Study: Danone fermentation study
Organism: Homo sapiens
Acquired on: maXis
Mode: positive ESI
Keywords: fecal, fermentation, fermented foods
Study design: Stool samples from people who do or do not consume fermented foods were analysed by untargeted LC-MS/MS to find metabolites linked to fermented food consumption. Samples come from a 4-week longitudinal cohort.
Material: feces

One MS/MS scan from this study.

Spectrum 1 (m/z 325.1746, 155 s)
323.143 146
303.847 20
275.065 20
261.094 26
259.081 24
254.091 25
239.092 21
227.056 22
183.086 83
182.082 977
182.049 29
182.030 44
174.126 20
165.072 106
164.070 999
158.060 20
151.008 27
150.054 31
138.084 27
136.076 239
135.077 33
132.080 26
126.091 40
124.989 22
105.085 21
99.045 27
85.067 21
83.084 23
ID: Tentative composition C16H25N2O5+. A better scan would help confirm this. (p = 0.80).
Peak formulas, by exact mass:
- 182.082 = C9H12NO3+
- 164.070 = C9H10NO2+
